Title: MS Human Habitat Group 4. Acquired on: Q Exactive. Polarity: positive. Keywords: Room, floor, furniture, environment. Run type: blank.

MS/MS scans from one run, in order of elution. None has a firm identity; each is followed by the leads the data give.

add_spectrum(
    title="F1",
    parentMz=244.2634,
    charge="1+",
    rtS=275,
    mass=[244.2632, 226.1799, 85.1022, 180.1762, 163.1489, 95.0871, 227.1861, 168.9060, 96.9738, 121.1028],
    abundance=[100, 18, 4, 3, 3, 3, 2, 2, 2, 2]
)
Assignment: Ion formula probably C15H34NO+. A better scan would help confirm this.

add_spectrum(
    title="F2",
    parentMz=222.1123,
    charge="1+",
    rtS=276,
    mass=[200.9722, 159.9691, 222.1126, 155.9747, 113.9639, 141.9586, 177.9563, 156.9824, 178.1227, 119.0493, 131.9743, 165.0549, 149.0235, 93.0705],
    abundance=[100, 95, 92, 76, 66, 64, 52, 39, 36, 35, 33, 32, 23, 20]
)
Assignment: Composition C12H16NO3+; not identified further. A better scan would help confirm this. Much of the strong signal is not assigned to this ion.

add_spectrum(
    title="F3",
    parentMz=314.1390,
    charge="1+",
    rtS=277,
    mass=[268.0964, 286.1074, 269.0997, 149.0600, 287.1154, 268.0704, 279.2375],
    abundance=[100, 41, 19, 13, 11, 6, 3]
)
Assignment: Composition C18H20NO4+; not identified further.

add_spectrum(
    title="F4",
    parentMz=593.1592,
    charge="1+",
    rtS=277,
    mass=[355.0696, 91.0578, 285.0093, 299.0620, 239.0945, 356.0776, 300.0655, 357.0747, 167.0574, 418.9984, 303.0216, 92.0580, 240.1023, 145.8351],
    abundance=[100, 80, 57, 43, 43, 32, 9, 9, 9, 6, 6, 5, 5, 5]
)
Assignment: Reads as siloxane background ion. Confidence 0.95.

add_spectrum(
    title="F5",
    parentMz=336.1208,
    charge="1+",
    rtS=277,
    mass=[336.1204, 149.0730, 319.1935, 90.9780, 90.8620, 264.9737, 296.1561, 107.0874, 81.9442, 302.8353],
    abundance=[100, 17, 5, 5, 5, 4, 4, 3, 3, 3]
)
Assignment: Composition C18H19NNaO4+; not identified further. This ion alone may not settle the call.

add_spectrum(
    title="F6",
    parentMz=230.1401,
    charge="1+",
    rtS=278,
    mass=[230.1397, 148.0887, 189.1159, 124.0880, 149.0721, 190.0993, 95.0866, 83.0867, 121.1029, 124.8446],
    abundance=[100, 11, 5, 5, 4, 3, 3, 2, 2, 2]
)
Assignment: Composition C12H16N5+; not identified further. A better scan would help confirm this.

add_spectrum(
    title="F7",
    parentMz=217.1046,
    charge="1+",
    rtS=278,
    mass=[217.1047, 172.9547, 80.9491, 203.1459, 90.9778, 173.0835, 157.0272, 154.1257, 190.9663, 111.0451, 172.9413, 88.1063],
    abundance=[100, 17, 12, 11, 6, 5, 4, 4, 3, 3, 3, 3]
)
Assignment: Reads as inorganic or metal-containing ion. A better scan would help confirm this. Confidence 0.78.

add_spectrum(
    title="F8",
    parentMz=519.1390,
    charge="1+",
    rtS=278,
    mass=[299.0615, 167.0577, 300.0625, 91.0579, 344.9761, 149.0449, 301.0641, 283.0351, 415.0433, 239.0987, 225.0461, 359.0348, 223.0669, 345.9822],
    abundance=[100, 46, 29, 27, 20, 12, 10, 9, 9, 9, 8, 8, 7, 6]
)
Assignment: Reads as siloxane background ion. Confidence 0.95.

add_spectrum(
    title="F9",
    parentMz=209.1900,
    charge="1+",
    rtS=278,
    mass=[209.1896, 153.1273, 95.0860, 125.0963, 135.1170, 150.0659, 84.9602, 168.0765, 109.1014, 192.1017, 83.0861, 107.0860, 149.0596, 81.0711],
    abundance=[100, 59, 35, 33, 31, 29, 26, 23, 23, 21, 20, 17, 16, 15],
    ann=["precursor", "C10H17O+ loss of C4H8", "C7H11+ loss of C7H14O", "C8H13O+ loss of C6H12", "C10H15+ loss of C4H10O", "", "", "", "C8H13+ loss of C6H12O", "", "C6H11+ loss of C8H14O", "C8H11+ loss of C6H14O", "", "C6H9+ loss of C8H16O"]
)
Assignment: Likely formula C14H24O ([M+H]+, ion C14H25O+). A better scan would help confirm this. Confidence 0.79.

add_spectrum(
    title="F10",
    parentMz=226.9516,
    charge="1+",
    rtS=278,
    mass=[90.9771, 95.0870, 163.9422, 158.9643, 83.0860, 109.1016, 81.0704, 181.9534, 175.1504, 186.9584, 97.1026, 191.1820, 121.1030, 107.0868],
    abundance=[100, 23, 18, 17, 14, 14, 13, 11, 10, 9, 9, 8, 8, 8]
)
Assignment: Probably not a sample metabolite as such: salt cluster ion, C3H3O6Na4+. A better scan would help confirm this. Confidence 0.92.

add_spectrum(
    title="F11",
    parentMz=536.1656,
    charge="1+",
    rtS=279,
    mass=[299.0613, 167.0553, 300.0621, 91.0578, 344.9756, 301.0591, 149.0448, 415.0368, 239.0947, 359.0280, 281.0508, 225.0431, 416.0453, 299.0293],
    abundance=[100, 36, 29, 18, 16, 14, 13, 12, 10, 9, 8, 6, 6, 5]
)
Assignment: Reads as siloxane background ion. Confidence 0.95.

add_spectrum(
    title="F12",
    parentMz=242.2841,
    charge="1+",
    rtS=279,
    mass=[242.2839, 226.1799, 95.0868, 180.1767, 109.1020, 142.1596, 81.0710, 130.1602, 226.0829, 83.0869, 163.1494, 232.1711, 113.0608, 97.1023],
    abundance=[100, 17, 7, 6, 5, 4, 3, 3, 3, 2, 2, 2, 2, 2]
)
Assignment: Ion formula probably C16H36N+.

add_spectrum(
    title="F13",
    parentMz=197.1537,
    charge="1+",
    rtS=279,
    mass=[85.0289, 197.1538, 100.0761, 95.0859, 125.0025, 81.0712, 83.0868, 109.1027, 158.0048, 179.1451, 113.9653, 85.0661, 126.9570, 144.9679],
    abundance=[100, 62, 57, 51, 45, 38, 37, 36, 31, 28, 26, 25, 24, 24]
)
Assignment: Composition C12H21O2+; not identified further.

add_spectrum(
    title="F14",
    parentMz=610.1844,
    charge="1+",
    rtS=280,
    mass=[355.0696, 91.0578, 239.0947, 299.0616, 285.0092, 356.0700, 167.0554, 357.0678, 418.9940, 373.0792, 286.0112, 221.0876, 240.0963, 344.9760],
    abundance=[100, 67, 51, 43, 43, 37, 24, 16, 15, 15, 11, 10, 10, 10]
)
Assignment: Reads as siloxane background ion. Confidence 0.95.

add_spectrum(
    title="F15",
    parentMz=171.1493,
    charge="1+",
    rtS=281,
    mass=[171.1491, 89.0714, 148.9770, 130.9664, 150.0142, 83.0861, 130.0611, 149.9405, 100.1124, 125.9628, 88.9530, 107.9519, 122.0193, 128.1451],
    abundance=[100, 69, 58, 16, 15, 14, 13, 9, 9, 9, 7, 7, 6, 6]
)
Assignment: Ion formula probably C9H19N2O+.

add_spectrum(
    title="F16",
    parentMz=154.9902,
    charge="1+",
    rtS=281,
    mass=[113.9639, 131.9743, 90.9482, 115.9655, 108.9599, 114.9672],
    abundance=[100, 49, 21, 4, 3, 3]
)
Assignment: Reads as inorganic or metal-containing ion. Confidence 0.80.

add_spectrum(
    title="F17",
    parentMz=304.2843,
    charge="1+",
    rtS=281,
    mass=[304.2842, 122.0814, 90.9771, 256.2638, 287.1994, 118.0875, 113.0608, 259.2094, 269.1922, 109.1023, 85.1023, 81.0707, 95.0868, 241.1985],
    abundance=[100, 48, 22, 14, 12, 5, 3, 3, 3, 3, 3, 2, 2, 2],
    ann=["precursor", "C4H12NO3+ loss of C13H26", "", "C16H34NO+ loss of CH4O2", "", "C5H12NO2+ loss of C12H26O", "C6H9O2+ loss of C11H29NO", "", "", "C8H13+ loss of C9H25NO3", "C6H13+", "C6H9+", "C7H11+", ""]
)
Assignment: Ion formula probably C17H38NO3+. The call may need more than this one scan. Confidence 0.77.
Structure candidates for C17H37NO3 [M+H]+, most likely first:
- N,N-bis(2-hydroxyethyl)tridecan-1-amine oxide, CCCCCCCCCCCCC[N+]([O-])(CCO)CCO: 0.18
- not listed: 0.82

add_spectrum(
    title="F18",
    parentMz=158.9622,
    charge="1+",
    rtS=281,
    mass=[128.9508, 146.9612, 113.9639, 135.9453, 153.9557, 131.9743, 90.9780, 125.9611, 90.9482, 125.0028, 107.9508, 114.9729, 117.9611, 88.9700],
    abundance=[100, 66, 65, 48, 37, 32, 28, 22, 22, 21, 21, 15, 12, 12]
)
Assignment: Reads as inorganic or metal-containing ion. Confidence 0.80.

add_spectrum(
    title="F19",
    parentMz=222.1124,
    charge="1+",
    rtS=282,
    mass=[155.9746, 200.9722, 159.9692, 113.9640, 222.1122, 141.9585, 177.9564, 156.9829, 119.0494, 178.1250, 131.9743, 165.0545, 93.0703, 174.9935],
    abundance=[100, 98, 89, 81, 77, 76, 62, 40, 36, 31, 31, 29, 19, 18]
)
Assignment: Composition C12H16NO3+; not identified further. A better scan would help confirm this. Much of the strong signal is not assigned to this ion.

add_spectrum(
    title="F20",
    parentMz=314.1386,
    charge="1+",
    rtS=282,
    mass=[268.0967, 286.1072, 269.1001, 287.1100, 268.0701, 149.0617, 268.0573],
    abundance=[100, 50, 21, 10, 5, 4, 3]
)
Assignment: Composition C18H20NO4+; not identified further.

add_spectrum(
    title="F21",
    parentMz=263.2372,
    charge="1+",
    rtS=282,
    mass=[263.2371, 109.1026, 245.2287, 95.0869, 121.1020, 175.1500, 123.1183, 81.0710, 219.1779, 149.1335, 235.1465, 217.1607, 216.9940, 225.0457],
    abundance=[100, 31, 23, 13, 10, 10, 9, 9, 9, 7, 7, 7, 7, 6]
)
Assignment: Composition C18H31O+; not identified further.

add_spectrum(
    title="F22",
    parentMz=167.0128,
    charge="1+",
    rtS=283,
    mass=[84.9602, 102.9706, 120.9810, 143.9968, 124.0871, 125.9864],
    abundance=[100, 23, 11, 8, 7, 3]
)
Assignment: Reads as inorganic or metal-containing ion. Confidence 0.80.

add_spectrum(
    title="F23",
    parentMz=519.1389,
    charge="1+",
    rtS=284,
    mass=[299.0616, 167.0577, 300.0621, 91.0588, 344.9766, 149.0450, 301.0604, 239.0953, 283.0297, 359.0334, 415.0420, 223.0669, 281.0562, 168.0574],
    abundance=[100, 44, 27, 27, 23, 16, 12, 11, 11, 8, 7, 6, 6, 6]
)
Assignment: Reads as siloxane background ion. Confidence 0.95.

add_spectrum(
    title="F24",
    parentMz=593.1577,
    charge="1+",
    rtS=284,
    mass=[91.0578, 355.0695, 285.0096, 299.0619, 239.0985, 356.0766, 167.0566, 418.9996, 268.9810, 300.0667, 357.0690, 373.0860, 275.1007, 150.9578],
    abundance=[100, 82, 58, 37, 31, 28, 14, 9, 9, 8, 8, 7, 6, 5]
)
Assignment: Reads as siloxane background ion. Confidence 0.95.

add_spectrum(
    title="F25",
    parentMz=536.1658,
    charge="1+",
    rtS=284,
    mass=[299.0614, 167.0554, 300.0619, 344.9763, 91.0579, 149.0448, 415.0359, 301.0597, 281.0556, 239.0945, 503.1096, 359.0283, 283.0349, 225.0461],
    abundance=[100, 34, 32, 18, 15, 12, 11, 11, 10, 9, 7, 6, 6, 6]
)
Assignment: Reads as siloxane background ion. Confidence 0.95.

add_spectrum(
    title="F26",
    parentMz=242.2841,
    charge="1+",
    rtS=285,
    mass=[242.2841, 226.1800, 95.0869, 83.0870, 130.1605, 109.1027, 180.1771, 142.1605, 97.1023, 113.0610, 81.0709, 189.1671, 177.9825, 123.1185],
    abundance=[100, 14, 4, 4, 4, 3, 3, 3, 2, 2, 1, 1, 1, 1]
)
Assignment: Ion formula probably C16H36N+. A better scan would help confirm this.

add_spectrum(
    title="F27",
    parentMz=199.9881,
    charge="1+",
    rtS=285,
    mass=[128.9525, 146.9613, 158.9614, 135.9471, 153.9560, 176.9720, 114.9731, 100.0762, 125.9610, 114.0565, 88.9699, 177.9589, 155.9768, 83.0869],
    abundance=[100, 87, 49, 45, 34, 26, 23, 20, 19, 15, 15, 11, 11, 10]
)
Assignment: Reads as inorganic or metal-containing ion. Confidence 0.80.

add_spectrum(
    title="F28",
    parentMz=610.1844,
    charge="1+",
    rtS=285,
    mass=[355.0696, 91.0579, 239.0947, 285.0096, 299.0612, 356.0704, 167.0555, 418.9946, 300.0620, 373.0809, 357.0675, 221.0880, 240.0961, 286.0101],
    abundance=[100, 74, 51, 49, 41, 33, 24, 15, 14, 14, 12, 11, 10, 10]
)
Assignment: Reads as siloxane background ion. Confidence 0.95.

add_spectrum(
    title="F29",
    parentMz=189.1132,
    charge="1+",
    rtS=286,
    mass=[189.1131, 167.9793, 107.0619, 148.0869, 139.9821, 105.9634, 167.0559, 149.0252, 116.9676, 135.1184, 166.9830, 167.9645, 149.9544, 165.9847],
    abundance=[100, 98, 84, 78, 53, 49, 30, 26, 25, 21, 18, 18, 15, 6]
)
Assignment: Ion formula probably C10H13N4+. May be an in-source fragment. Much of the strong signal is not assigned to this ion.
